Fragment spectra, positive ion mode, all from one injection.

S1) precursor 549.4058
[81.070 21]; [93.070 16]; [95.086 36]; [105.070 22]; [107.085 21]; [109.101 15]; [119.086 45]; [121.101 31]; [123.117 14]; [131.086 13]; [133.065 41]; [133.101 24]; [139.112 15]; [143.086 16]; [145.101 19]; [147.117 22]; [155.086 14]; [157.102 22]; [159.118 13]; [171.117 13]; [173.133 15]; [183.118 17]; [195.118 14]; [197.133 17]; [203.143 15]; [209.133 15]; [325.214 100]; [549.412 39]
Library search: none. Formula: undetermined. Fragments with one fitting formula: 173.133 C13H17+, 171.117 C13H15+, 157.102 C12H13+, 155.086 C12H11+, 147.117 C11H15+, 145.101 C11H13+, 143.086 C11H11+, 139.112 C9H15O+, 131.086 C10H11+, 123.117 C9H15+, 119.086 C9H11+, 109.101 C8H13+, 107.085 C8H11+, 105.070 C8H9+, 95.086 C7H11+, 93.070 C7H9+, 81.070 C6H9+. Eluted at 10.1 min.

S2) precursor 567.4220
[81.070 27] "C6H9+"; [93.070 8] "C7H9+"; [95.086 20] "C7H11+"; [105.070 12] "C8H9+"; [107.086 12] "C8H11+"; [109.101 9] "C8H13+"; [119.086 24] "C9H11+"; [121.101 18]; [123.117 51] "C9H15+"; [133.065 59] "C9H9O+"; [133.101 12]; [135.117 7] "C10H15+"; [137.096 9] "C9H13O+"; [143.086 7] "C11H11+"; [145.101 14] "C11H13+"; [147.117 11] "C11H15+"; [151.112 100] "C10H15O+"; [157.101 19] "C12H13+"; [159.117 12] "C12H15+"; [161.133 7] "C12H17+"; [171.117 9] "C13H15+"; [173.133 7] "C13H17+"; [183.117 7] "C14H15+"; [185.134 9] "C14H17+"; [195.117 7] "C15H15+"; [197.133 15] "C15H17+"; [203.143 37] "C14H19O+"; [217.160 9]
Tentatively 4'-hydroxyechinenone, CC(C=CC=C(C)C=CC1=C(C)C(=O)CCC1(C)C)=CC=CC=C(C)C=CC=C(C)C=CC1=C(C)C(O)CCC1(C)C or a related isomer (C40H54O2, [M+H]+). Class: Prenol lipids. (p = 0.50). Eluted at 10.3 min.
Ranked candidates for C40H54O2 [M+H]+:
3'-Hydroxyechinenone, CC(C=CC=C(C)C=CC1=C(C)CC(O)CC1(C)C)=CC=CC=C(C)C=CC=C(C)C=CC1=C(C)C(=O)CCC1(C)C (0.17)
4'-hydroxyechinenone, CC(C=CC=C(C)C=CC1=C(C)C(=O)CCC1(C)C)=CC=CC=C(C)C=CC=C(C)C=CC1=C(C)C(O)CCC1(C)C (0.10)
CC(C=CC=C(C)C=CC1=C(C)C(=O)CCC1(C)C)=CC=CC=C(C)C=CC=C(C)C=CC1=C(C)CCC(O)C1(C)C (0.04)
something else (0.69)

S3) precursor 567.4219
[81.070 15] "C6H9+"; [93.070 12] "C7H9+"; [95.086 25] "C7H11+"; [105.070 18] "C8H9+"; [107.086 18] "C8H11+"; [109.101 10] "C8H13+"; [119.086 23] "C9H11+"; [121.101 26]; [123.117 17] "C9H15+"; [133.065 100] "C9H9O+"; [133.101 16]; [137.096 9] "C9H13O+"; [139.112 11] "C9H15O+"; [143.086 8] "C11H11+"; [145.101 21] "C11H13+"; [147.117 15] "C11H15+"; [151.112 15] "C10H15O+"; [157.101 22] "C12H13+"; [159.117 14] "C12H15+"; [161.133 11] "C12H17+"; [171.117 11] "C13H15+"; [183.117 8] "C14H15+"; [185.133 11] "C14H17+"; [187.149 8] "C14H19+"; [197.133 9] "C15H17+"; [203.143 51] "C14H19O+"; [205.159 8] "C14H21O+"; [209.133 10] "C16H17+"
Tentatively 4'-hydroxyechinenone, CC(C=CC=C(C)C=CC1=C(C)C(=O)CCC1(C)C)=CC=CC=C(C)C=CC=C(C)C=CC1=C(C)C(O)CCC1(C)C or a related isomer (C40H54O2, [M+H]+). Class: Prenol lipids. (p = 0.51). Eluted at 10.3 min.
Ranked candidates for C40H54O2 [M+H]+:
3'-Hydroxyechinenone, CC(C=CC=C(C)C=CC1=C(C)CC(O)CC1(C)C)=CC=CC=C(C)C=CC=C(C)C=CC1=C(C)C(=O)CCC1(C)C (0.17)
4'-hydroxyechinenone, CC(C=CC=C(C)C=CC1=C(C)C(=O)CCC1(C)C)=CC=CC=C(C)C=CC=C(C)C=CC1=C(C)C(O)CCC1(C)C (0.10)
CC(C=CC=C(C)C=CC1=C(C)C(=O)CCC1(C)C)=CC=CC=C(C)C=CC=C(C)C=CC1=C(C)CCC(O)C1(C)C (0.04)
something else (0.69)

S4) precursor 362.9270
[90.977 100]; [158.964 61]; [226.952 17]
Probably not a sample metabolite as such: salt cluster ion, C5H5O10Na6+. (p = 0.94). Eluted at 10.0 min.

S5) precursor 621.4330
[83.086 5] "C6H11+"; [85.101 2] "C6H13+"; [97.101 11] "C7H13+"; [111.117 7] "C8H15+"; [132.884 2]; [141.016 9] "C4H6NaO4+"; [142.985 2]; [185.176 2]; [185.191 8] "C12H25O+"; [241.217 14] "C15H29O2+"; [277.129 2]; [333.183 5]; [347.199 8]; [348.207 5]; [362.222 5]; [381.225 44] "C19H34NaO6+"; [547.399 5]; [589.404 16]; [621.433 100] "C34H62NaO8+ precursor"
Likely formula C34H62O8 ([M+Na]+, ion C34H62NaO8+). Another ion of the same compound would help confirm this. (p = 0.85). Eluted at 10.2 min.

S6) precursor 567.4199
[81.070 16] "C6H9+"; [93.070 14] "C7H9+"; [95.086 24] "C7H11+"; [105.070 18] "C8H9+"; [107.086 18] "C8H11+"; [109.101 12] "C8H13+"; [119.086 29] "C9H11+"; [121.101 26]; [123.117 14] "C9H15+"; [133.065 100] "C9H9O+"; [133.101 16]; [137.096 11] "C9H13O+"; [139.112 11] "C9H15O+"; [143.086 10] "C11H11+"; [145.101 22] "C11H13+"; [147.117 17] "C11H15+"; [157.101 24] "C12H13+"; [159.117 18] "C12H15+"; [161.133 11] "C12H17+"; [171.117 13] "C13H15+"; [183.117 10] "C14H15+"; [185.133 12] "C14H17+"; [187.148 9] "C14H19+"; [195.117 9] "C15H15+"; [197.133 11] "C15H17+"; [203.143 50] "C14H19O+"; [205.159 10] "C14H21O+"; [209.133 13] "C16H17+"
Tentatively 4'-hydroxyechinenone, CC(C=CC=C(C)C=CC1=C(C)C(=O)CCC1(C)C)=CC=CC=C(C)C=CC=C(C)C=CC1=C(C)C(O)CCC1(C)C or a related isomer (C40H54O2, [M+H]+). Class: Prenol lipids. (p = 0.51). Eluted at 10.4 min.
Ranked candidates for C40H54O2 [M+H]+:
3'-Hydroxyechinenone, CC(C=CC=C(C)C=CC1=C(C)CC(O)CC1(C)C)=CC=CC=C(C)C=CC=C(C)C=CC1=C(C)C(=O)CCC1(C)C (0.17)
4'-hydroxyechinenone, CC(C=CC=C(C)C=CC1=C(C)C(=O)CCC1(C)C)=CC=CC=C(C)C=CC=C(C)C=CC1=C(C)C(O)CCC1(C)C (0.10)
CC(C=CC=C(C)C=CC1=C(C)C(=O)CCC1(C)C)=CC=CC=C(C)C=CC=C(C)C=CC1=C(C)CCC(O)C1(C)C (0.04)
something else (0.69)

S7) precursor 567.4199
[81.070 52] "C6H9+"; [93.070 35] "C7H9+"; [95.086 70] "C7H11+"; [105.070 52] "C8H9+"; [107.086 43] "C8H11+"; [109.101 29] "C8H13+"; [119.086 79] "C9H11+"; [121.101 54]; [123.117 66] "C9H15+"; [133.065 100] "C9H9O+"; [133.101 46]; [143.086 25] "C11H11+"; [145.102 43] "C11H13+"; [147.117 39] "C11H15+"; [149.060 30] "C9H9O2+"; [151.076 25] "C9H11O2+"; [151.112 61] "C10H15O+"; [157.101 43] "C12H13+"; [159.117 37] "C12H15+"; [171.117 25] "C13H15+"; [173.132 24] "C13H17+"; [183.117 24] "C14H15+"; [185.133 28] "C14H17+"; [197.133 26] "C15H17+"; [199.148 21] "C15H19+"; [203.143 60] "C14H19O+"; [205.159 23] "C14H21O+"; [209.133 28] "C16H17+"
Tentatively 4'-hydroxyechinenone, CC(C=CC=C(C)C=CC1=C(C)C(=O)CCC1(C)C)=CC=CC=C(C)C=CC=C(C)C=CC1=C(C)C(O)CCC1(C)C or a related isomer (C40H54O2, [M+H]+). Class: Prenol lipids. (p = 0.50). Eluted at 10.2 min.
Ranked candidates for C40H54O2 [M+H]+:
3'-Hydroxyechinenone, CC(C=CC=C(C)C=CC1=C(C)CC(O)CC1(C)C)=CC=CC=C(C)C=CC=C(C)C=CC1=C(C)C(=O)CCC1(C)C (0.17)
4'-hydroxyechinenone, CC(C=CC=C(C)C=CC1=C(C)C(=O)CCC1(C)C)=CC=CC=C(C)C=CC=C(C)C=CC1=C(C)C(O)CCC1(C)C (0.10)
CC(C=CC=C(C)C=CC1=C(C)C(=O)CCC1(C)C)=CC=CC=C(C)C=CC=C(C)C=CC1=C(C)CCC(O)C1(C)C (0.04)
something else (0.69)

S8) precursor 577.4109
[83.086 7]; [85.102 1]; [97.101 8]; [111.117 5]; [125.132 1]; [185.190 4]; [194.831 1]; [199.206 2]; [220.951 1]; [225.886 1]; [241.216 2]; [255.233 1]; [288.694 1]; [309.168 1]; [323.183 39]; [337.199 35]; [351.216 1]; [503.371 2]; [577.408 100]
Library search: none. Formula: undetermined. Fragments with one fitting formula: 111.117 C8H15+, 97.101 C7H13+, 83.086 C6H11+. Eluted at 9.9 min.

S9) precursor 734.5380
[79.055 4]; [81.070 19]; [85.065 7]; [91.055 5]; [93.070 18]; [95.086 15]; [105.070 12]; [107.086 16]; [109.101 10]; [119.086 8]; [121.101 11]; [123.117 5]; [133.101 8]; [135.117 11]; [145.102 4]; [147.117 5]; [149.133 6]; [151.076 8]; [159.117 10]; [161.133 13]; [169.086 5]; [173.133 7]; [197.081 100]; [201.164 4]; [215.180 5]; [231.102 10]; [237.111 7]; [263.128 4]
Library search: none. Formula candidates: C46H72NO6+ (100% of fragment height). Fragments with one fitting formula: 173.133 C13H17+, 161.133 C12H17+, 159.117 C12H15+, 151.076 C9H11O2+, 149.133 C11H17+, 135.117 C10H15+, 119.086 C9H11+, 109.101 C8H13+, 107.086 C8H11+, 105.070 C8H9+, 95.086 C7H11+, 93.070 C7H9+, 91.055 C7H7+, 85.065 C5H9O+, 81.070 C6H9+. Eluted at 10.5 min.

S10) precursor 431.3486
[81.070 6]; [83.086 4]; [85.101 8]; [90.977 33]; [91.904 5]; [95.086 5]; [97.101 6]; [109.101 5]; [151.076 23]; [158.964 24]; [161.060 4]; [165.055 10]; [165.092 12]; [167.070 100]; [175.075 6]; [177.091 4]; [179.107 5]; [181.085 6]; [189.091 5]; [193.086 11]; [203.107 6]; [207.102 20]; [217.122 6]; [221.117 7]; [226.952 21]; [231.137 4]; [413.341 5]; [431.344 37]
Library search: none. Formula: undetermined. Fragments with one fitting formula: 165.092 C10H13O2+, 151.076 C9H11O2+, 97.101 C7H13+, 85.101 C6H13+, 81.070 C6H9+. Eluted at 10.4 min.

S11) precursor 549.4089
[81.070 53] "C6H9+"; [93.070 43] "C7H9+"; [95.086 82] "C7H11+"; [105.070 58] "C8H9+"; [107.086 67] "C8H11+"; [109.101 33] "C8H13+"; [119.086 96] "C9H11+"; [121.101 100]; [131.085 43] "C10H11+"; [133.065 61] "C9H9O+"; [133.101 61]; [139.112 28] "C9H15O+"; [143.086 44] "C11H11+"; [145.101 58] "C11H13+"; [147.117 57] "C11H15+"; [157.102 54] "C12H13+"; [159.117 41] "C12H15+"; [171.117 38] "C13H15+"; [173.133 31] "C13H17+"; [177.164 27] "C13H21+"; [183.117 27] "C14H15+"; [191.143 27] "C13H19O+"; [195.117 29] "C15H15+"; [197.132 31] "C15H17+"; [209.133 30] "C16H17+"; [332.250 26] "C25H32+•"; [508.545 72]; [549.412 83] "C40H53O+ precursor"
Likely formula C40H52O ([M+H]+, ion C40H53O+). Class: Prenol lipids. (p = 0.74). Eluted at 10.0 min.

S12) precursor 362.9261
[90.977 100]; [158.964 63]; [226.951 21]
Likely inorganic or metal-containing ion. (p = 0.80). Eluted at 10.2 min.

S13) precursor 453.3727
[81.070 15] "C6H9+"; [83.086 32] "C6H11+"; [93.070 7] "C7H9+"; [95.086 40] "C7H11+"; [107.086 12] "C8H11+"; [109.101 30] "C8H13+"; [113.096 7] "C7H13O+"; [119.086 11] "C9H11+"; [121.101 15]; [123.117 26] "C9H15+"; [135.117 10] "C10H15+"; [137.132 16] "C10H17+"; [147.117 7] "C11H15+"; [149.132 13] "C11H17+"; [151.148 15] "C11H19+"; [161.132 10] "C12H17+"; [163.148 11] "C12H19+"; [177.164 7] "C13H21+"; [185.131 7]; [187.037 100]; [203.143 9] "C14H19O+"; [205.195 11] "C15H25+"; [217.195 8] "C16H25+"; [219.210 9] "C16H27+"; [231.211 8] "C17H27+"; [335.275 14] "C25H35+"; [421.347 11] "C30H45O+"; [453.374 38] "C31H49O2+ precursor"
Best ion formula, uncertain: C31H49O2+. (p = 0.89). Eluted at 10.4 min.

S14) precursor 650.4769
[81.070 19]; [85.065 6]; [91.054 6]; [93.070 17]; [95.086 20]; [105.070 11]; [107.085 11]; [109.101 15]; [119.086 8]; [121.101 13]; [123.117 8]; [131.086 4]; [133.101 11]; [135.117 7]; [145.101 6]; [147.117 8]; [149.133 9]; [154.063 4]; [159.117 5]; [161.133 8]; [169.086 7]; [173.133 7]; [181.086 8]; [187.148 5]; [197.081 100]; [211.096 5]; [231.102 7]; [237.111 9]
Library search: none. Formula candidates: C34H69NO8P+ (96% of fragment height); C41H64NO5+ (96% of fragment height). Top candidate: [M+H]+ of C34H68NO8P. If C34H69NO8P+: fragments: 231.102 C14H15O3+, 211.096 C11H15O4+, 197.081 C10H13O4+, 187.148 C14H19+, 181.086 C10H13O3+, 173.133 C13H17+, 169.086 C9H13O3+, 161.133 C12H17+, 159.117 C12H15+, 154.063 C4H13NO3P+, 149.133 C11H17+, 147.117 C11H15+, 145.101 C11H13+, 135.117 C10H15+, 131.086 C10H11+, 123.117 C9H15+, 119.086 C9H11+, 109.101 C8H13+, 107.085 C8H11+, 105.070 C8H9+, 95.086 C7H11+, 93.070 C7H9+, 91.054 C7H7+, 85.065 C5H9O+, 81.070 C6H9+. Eluted at 10.4 min.

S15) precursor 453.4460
[81.070 52] "C6H9+"; [83.086 100] "C6H11+"; [93.070 14] "C7H9+"; [95.086 83] "C7H11+"; [97.101 23] "C7H13+"; [107.086 39] "C8H11+"; [109.101 61] "C8H13+"; [111.117 11] "C8H15+"; [119.086 18] "C9H11+"; [121.101 36]; [123.117 53] "C9H15+"; [133.101 16]; [135.117 30] "C10H15+"; [137.133 21] "C10H17+"; [147.117 18] "C11H15+"; [149.133 25] "C11H17+"; [161.133 17] "C12H17+"; [163.148 19] "C12H19+"; [175.149 17] "C13H19+"; [177.164 11] "C13H21+"; [187.037 14]; [189.164 11] "C14H21+"; [191.179 19] "C14H23+"; [203.180 17] "C15H23+"; [205.195 18] "C15H25+"; [217.195 44] "C16H25+"; [247.242 11] "C18H31+"; [453.446 36] "C33H57+ precursor"
Best ion formula, uncertain: C33H57+. (p = 0.78). Eluted at 10.2 min.

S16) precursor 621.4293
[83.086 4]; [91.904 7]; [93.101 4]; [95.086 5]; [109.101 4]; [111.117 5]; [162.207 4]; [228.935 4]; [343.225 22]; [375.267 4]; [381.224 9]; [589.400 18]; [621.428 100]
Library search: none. Formula: undetermined. Fragments with one fitting formula: 111.117 C8H15+, 109.101 C8H13+, 95.086 C7H11+, 83.086 C6H11+. Eluted at 10.4 min.

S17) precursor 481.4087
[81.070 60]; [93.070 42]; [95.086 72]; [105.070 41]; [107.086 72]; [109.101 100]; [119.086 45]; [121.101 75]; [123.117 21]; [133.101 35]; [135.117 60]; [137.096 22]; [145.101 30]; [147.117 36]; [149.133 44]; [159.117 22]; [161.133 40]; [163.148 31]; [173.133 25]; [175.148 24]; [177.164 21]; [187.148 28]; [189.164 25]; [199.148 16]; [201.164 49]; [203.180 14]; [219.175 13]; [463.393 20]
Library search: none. Formula candidates: C30H57O2S+ (100% of fragment height). Fragments with one fitting formula: 173.133 C13H17+, 163.148 C12H19+, 161.133 C12H17+, 159.117 C12H15+, 149.133 C11H17+, 147.117 C11H15+, 145.101 C11H13+, 137.096 C9H13O+, 135.117 C10H15+, 123.117 C9H15+, 119.086 C9H11+, 109.101 C8H13+, 107.086 C8H11+, 105.070 C8H9+, 95.086 C7H11+, 93.070 C7H9+, 81.070 C6H9+. Eluted at 9.9 min.

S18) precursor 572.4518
[81.070 6] "C6H9+"; [83.086 63] "C6H11+"; [85.065 27] "C5H9O+"; [85.101 14] "C6H13+"; [91.905 5]; [95.086 10] "C7H11+"; [97.101 68] "C7H13+"; [101.072 4]; [109.101 20] "C8H13+"; [111.117 62] "C8H15+"; [113.096 8] "C7H13O+"; [123.118 6] "C9H15+"; [125.133 15] "C9H17+"; [179.180 6] "C13H23+"; [183.175 16] "C12H23O+"; [185.190 27] "C12H25O+"; [188.138 5]; [197.191 6] "C13H25O+"; [199.206 25] "C13H27O+"; [201.185 9] "C12H25O2+"; [241.217 86] "C15H29O2+"; [255.232 100] "C16H31O2+"; [273.095 5]; [481.388 15] "C29H53O5+"
Best ion formula, uncertain: C32H62NO7+. (p = 0.51). Eluted at 9.8 min.

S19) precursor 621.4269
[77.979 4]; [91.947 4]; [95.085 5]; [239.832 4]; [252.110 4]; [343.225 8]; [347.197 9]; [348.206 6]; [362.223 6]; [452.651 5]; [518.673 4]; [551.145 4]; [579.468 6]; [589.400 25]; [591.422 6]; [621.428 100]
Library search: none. Formula: undetermined. Losses from the precursor: CH4O to 589.400. Fragments with one fitting formula: 95.085 C7H11+. Eluted at 10.3 min.

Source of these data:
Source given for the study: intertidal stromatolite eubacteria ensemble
Mass spectrometer: Q Exactive
Preparation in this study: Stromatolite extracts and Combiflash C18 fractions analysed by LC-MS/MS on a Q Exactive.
Run details: setting: intertidal pool
Study: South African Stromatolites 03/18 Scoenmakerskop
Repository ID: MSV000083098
